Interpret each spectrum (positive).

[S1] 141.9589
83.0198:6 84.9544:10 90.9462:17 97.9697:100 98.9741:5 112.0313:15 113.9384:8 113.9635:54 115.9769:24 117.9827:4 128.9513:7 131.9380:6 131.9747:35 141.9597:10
Reads as inorganic or metal-containing ion. Estimated probability 0.80. Observed at 14.1 min.

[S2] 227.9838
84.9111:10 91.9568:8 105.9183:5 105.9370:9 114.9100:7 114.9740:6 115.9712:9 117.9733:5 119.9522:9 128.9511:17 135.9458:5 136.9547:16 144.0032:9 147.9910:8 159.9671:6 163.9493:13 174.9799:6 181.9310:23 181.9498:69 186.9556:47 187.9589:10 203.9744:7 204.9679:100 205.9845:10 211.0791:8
Reads as inorganic or metal-containing ion. Estimated probability 0.65. Observed at 14.3 min.

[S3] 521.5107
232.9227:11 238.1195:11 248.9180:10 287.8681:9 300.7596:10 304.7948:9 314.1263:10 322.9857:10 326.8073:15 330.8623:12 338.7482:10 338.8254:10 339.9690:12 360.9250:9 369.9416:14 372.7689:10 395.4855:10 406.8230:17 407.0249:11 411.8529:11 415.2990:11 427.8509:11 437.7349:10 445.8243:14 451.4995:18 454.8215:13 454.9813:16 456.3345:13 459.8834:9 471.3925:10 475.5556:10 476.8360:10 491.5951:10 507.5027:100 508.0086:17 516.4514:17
Reads as inorganic or metal-containing ion. Estimated probability 0.65. Observed at 13.8 min.

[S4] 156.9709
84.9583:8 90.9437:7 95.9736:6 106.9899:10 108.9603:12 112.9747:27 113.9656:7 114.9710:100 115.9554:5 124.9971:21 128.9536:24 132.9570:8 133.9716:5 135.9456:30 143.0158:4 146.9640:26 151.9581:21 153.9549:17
Reads as inorganic or metal-containing ion. Estimated probability 0.80. Observed at 14.0 min.

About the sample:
Source: Mus musculus
Instrument: Bruker impact HD (Q-TOF)
Preparation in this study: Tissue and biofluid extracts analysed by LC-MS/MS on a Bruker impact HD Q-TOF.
Time: embryonic day 17.5
Treatment: saline (vehicle control)
Material: colon
Study: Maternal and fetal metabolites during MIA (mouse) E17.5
Tags: Microbiome, pregnancy, fetomaternal
